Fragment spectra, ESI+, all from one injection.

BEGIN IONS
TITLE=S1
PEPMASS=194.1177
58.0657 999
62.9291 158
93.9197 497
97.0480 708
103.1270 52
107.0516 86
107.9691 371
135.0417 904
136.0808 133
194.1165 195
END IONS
C11H16NO2+; most likely C11H15NO2 as [M+H]+. No structure assigned. Some main peaks are unassigned, so the spectrum may be mixed. tR 57.3 min.

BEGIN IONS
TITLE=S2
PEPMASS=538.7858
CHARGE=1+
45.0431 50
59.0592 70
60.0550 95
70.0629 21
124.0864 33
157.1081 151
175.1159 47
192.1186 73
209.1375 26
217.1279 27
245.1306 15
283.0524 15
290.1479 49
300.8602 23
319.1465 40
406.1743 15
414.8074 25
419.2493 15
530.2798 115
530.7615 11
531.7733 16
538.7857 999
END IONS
By mass alone: 157.1081 C6H13N4O+, 124.0864 C6H10N3+. tR 57.7 min.

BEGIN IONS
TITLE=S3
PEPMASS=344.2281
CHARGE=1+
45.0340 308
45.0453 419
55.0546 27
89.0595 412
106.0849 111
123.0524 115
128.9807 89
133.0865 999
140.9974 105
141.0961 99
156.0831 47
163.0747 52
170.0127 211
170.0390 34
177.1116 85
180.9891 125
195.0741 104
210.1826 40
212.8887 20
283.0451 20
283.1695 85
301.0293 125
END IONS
By mass alone: 89.0595 C4H9O2+, 45.0340 C2H5O+. Possible markers: 89.0595 (polyethylene glycol unit). tR 57.6 min.

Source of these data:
Source: Homo sapiens
Acquired on: 6545 Q-TOF LC/MS
Dose: 10 uL injection
Study: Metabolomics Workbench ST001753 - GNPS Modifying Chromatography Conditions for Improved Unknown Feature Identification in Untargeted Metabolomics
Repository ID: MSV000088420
